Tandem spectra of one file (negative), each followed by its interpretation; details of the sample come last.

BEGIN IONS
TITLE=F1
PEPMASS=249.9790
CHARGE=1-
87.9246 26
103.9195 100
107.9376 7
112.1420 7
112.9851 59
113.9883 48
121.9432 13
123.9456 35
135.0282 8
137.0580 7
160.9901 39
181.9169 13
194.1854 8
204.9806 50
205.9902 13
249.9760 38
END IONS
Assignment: Likely inorganic or metal-containing ion. Estimated probability 0.80. Retention time: 20.1 min. Energy setting: 25.

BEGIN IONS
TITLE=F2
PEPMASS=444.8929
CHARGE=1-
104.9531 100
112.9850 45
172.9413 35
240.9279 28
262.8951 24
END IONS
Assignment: Likely inorganic or metal-containing ion. Estimated probability 0.80. Retention time: 20.1 min. Energy setting: 25.

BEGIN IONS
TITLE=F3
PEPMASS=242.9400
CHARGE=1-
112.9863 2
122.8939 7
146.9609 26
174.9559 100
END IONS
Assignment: Likely inorganic or metal-containing ion. Estimated probability 0.80. Retention time: 20.3 min. Energy setting: 25.

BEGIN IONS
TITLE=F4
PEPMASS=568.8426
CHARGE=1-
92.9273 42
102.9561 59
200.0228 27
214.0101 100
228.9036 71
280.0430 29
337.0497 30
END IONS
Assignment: Likely inorganic or metal-containing ion. A better scan would help confirm this. Estimated probability 0.78. Retention time: 20.2 min. Energy setting: 25.

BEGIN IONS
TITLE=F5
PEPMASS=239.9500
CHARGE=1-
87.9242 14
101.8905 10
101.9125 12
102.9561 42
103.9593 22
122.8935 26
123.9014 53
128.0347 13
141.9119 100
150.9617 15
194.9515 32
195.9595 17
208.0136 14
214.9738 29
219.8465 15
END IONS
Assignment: Likely inorganic or metal-containing ion. Estimated probability 0.80. Retention time: 20.1 min. Energy setting: 25.

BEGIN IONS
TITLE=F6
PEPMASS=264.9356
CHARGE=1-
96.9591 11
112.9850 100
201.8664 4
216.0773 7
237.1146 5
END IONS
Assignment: Likely inorganic or metal-containing ion. A better scan would help confirm this. Estimated probability 0.78. The spectrum may be mixed. Retention time: 20.1 min. Energy setting: 25.

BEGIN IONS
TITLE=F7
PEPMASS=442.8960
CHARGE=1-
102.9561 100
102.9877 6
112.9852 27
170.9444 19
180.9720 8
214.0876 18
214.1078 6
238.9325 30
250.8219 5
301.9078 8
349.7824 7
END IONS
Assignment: Likely inorganic or metal-containing ion. Estimated probability 0.80. Retention time: 20.2 min. Energy setting: 25.

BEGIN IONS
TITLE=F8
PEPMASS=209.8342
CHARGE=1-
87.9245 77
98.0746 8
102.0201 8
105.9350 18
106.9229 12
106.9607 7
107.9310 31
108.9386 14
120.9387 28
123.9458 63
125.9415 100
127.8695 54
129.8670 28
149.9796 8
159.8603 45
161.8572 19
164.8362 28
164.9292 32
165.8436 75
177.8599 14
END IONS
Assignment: Likely inorganic or metal-containing ion. Estimated probability 0.80. The spectrum may be mixed. Retention time: 20.2 min. Energy setting: 25.

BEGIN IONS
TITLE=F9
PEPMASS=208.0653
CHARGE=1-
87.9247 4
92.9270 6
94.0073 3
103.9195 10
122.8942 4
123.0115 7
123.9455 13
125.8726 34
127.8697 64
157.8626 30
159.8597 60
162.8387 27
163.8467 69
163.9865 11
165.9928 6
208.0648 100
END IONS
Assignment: Likely inorganic or metal-containing ion. Estimated probability 0.80. The spectrum may be mixed. Retention time: 20.3 min. Energy setting: 25.

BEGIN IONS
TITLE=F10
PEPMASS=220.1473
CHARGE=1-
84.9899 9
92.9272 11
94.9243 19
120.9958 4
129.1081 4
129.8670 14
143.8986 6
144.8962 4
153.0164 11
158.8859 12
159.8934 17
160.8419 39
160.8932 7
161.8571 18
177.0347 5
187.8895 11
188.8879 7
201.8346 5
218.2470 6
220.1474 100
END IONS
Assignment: Likely inorganic or metal-containing ion. Estimated probability 0.80. The spectrum may be mixed. Retention time: 20.2 min. Energy setting: 25.

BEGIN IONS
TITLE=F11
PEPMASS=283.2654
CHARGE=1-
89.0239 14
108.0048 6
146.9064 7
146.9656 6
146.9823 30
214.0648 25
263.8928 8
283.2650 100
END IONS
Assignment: Ion formula probably C18H35O2-. A better scan would help confirm this. Retention time: 20.3 min. Energy setting: 25.

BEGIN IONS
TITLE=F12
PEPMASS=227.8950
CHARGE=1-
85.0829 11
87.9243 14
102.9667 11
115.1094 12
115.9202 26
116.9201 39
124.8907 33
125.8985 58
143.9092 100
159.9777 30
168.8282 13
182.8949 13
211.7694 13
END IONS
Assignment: Likely inorganic or metal-containing ion. Estimated probability 0.80. Retention time: 20.3 min. Energy setting: 25.

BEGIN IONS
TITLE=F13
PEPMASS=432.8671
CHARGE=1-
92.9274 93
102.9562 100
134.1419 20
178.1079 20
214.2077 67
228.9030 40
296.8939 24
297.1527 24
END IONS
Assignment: Likely inorganic or metal-containing ion. A better scan would help confirm this. Estimated probability 0.78. Retention time: 20.2 min. Energy setting: 25.

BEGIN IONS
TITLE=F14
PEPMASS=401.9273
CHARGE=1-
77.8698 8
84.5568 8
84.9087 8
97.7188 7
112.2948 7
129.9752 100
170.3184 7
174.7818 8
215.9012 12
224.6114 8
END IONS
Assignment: Likely salt cluster ion: C5H5NO13Na5-. A better scan would help confirm this. Estimated probability 0.94. Retention time: 20.1 min. Energy setting: 25.

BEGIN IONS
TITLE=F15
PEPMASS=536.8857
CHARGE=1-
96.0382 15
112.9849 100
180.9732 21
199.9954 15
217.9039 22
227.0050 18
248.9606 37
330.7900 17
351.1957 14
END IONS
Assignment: Likely inorganic or metal-containing ion. Estimated probability 0.80. Retention time: 20.2 min. Energy setting: 25.

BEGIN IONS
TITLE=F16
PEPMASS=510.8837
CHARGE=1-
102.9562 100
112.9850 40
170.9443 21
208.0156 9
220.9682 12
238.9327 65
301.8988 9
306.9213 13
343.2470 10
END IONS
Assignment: Likely inorganic or metal-containing ion. Estimated probability 0.80. Retention time: 20.1 min. Energy setting: 25.

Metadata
Sample origin: Homo sapiens
Acquired on: ABI Sciex 6600 TripleTOF
Strain: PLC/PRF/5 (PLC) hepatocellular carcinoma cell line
Material: Cultured cells
Genotype: wild type
Sample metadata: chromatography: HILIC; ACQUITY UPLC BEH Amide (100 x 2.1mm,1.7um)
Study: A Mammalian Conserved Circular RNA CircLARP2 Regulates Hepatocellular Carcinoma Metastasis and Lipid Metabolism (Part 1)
